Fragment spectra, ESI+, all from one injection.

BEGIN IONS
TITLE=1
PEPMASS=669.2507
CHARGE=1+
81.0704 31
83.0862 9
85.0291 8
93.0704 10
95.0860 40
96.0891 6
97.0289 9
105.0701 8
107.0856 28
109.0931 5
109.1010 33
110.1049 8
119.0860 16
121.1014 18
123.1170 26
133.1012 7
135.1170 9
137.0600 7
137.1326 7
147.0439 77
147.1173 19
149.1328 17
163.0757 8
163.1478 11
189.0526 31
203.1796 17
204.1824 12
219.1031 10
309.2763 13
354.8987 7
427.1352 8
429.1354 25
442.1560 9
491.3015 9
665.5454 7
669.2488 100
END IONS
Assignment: Best ion formula, uncertain: C33H42NaO13+. (p = 0.54). Observed at 3.9 min.
Peak assignments: 81.0704: C6H9+ | 83.0862: C6H11+ | 85.0291: C4H5O2+ | 93.0704: C7H9+ | 95.0860: C7H11+ | 97.0289: C5H5O2+ | 105.0701: C8H9+ | 107.0856: C8H11+ | 109.1010: C8H13+ | 119.0860: C9H11+ | 121.1014: C9H13+ | 123.1170: C9H15+ | 133.1012: C10H13+ | 135.1170: C10H15+ | 137.0600: C8H9O2+ | 137.1326: C10H17+ | 147.0439: C9H7O2+ | 147.1173: C11H15+ | 149.1328: C11H17+ | 163.0757: C10H11O2+ | 163.1478: C12H19+ | 189.0526: C9H10NaO3+ | 203.1796: C15H23+ | 427.1352: C21H24NaO8+ | 429.1354: C17H26NaO11+ | 669.2488: C33H42NaO13+ (precursor)

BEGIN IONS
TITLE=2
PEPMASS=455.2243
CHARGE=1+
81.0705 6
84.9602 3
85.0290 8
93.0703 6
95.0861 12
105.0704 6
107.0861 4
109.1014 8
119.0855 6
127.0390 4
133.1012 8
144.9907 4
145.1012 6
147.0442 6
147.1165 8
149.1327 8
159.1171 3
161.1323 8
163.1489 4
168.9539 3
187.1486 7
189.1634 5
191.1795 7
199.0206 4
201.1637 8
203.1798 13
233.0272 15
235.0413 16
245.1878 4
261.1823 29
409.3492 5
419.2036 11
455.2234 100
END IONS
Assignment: Best ion formula, uncertain: C21H36NaO9+. (p = 0.58). Observed at 4.0 min.
Peak assignments: 81.0705: C6H9+ | 85.0290: C4H5O2+ | 93.0703: C7H9+ | 95.0861: C7H11+ | 105.0704: C8H9+ | 107.0861: C8H11+ | 109.1014: C8H13+ | 119.0855: C9H11+ | 127.0390: C6H7O3+ | 133.1012: C10H13+ | 145.1012: C11H13+ | 147.0442: C9H7O2+ | 147.1165: C11H15+ | 149.1327: C11H17+ | 159.1171: C12H15+ | 161.1323: C12H17+ | 163.1489: C12H19+ | 187.1486: C14H19+ | 189.1634: C14H21+ | 191.1795: C14H23+ | 199.0206: C6H8NaO6+ | 201.1637: C15H21+ | 203.1798: C15H23+ | 233.0272: C6H10NaO8+ | 245.1878: C15H26NaO+ | 261.1823: C15H26NaO2+ | 455.2234: C21H36NaO9+ (precursor)

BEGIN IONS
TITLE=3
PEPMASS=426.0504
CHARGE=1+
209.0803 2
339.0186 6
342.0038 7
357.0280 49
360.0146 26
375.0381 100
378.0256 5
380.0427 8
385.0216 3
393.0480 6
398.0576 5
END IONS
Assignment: Formula: undetermined. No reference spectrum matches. Observed at 4.4 min.

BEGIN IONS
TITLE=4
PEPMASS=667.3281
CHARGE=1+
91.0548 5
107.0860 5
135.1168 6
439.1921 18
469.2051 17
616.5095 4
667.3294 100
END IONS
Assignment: Best ion formula, uncertain: C32H52NaO13+. (p = 0.68). Observed at 4.5 min.
Peak assignments: 91.0548: C7H7+ | 107.0860: C8H11+ | 135.1168: C10H15+ | 469.2051: C21H34NaO10+ | 667.3294: C32H52NaO13+ (precursor)

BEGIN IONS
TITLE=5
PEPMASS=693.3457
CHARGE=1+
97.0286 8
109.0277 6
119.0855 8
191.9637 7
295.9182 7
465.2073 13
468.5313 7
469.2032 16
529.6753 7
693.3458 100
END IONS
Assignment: Best ion formula, uncertain: C34H54NaO13+. Observed at 4.7 min.

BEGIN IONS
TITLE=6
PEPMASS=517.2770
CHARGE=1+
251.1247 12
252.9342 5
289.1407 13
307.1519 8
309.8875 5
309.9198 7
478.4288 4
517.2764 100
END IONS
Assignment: Best ion formula, uncertain: C27H42NaO8+. (p = 0.68). Observed at 5.2 min.
Peak assignments: 251.1247: C12H20NaO4+ | 289.1407: C15H22NaO4+ | 307.1519: C15H24NaO5+ | 517.2764: C27H42NaO8+ (precursor)

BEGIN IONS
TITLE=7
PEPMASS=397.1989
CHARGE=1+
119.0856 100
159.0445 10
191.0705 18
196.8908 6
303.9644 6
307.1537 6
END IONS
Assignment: Small ions: 119.0856 C9H11+. Tentative formulas, best first: C17H34O8P+ 0.23. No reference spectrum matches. Observed at 5.3 min.

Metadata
Organism: Stachytarpheta cayennensis
Instrument: Q Exactive
Sample: extract: methanol-water (4:1); method: C18 reverse phase, positive mode, Q Exactive; material: plant; latitude and longitude as deposited: 21.62 N, 158.01 W
Data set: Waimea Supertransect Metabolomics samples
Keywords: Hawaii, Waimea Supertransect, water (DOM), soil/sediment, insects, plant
